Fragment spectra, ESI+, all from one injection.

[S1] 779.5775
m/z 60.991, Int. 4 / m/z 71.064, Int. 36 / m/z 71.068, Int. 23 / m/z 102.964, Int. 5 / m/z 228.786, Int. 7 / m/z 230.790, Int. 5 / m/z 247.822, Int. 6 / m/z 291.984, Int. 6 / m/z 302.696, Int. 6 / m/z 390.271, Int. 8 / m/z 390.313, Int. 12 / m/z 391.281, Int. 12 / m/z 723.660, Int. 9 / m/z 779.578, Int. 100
Tentative composition C45H81NO7P+. The selected precursor is its M+1 isotope peak. Retention 23.3 min.

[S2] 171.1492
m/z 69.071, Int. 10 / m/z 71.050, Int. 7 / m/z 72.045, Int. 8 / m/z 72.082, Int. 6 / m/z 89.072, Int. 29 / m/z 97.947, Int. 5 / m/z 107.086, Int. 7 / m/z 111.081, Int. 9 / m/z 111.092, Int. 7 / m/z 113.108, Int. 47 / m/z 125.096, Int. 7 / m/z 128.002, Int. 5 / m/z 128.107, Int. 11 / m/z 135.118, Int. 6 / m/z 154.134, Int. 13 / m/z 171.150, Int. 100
Ion C9H19N2O+, likely [M+H]+ of C9H18N2O; structure open. (p = 0.83). Retention 23.3 min.
Annotated peaks: 69.071 = C5H9+ (loss of C4H10N2O); 71.050 = C4H7O+ (loss of C5H12N2); 72.045 = C3H6NO+ (loss of C6H13N); 72.082 = C4H10N+ (loss of C5H9NO); 89.072 = C3H9N2O+ (loss of C6H10); 107.086 = C8H11+ (loss of CH8N2O); 111.081 = C7H11O+ (loss of C2H8N2); 111.092 = C6H11N2+ (loss of C3H8O); 113.108 = C6H13N2+ (loss of C3H6O); 125.096 = C8H13O+ (loss of CH6N2); 128.107 = C7H14NO+ (loss of C2H5N); 171.150 = precursor

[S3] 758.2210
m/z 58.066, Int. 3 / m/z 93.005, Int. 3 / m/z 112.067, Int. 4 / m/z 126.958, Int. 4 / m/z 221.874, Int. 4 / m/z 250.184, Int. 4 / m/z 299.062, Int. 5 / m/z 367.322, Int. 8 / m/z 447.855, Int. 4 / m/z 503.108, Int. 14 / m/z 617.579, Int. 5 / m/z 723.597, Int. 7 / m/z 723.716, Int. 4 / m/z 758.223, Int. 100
Likely siloxane background ion. A better scan would help confirm this. (p = 0.93). Retention 23.3 min.

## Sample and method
Organism or sample type: Mus musculus
Acquired on: Q Exactive
Study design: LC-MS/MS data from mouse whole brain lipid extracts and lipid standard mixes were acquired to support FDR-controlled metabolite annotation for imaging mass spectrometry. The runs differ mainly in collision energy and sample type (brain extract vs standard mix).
Extract: chloroform lipid extract, 3x diluted
Material: whole brain
Genotype: wild type
Project: MetaboLights MTBLS378 - GNPS FDR-controlled metabolite annotation for high-resolution imaging mass spectrometry imaging MS (LC-MS assay)
Accession: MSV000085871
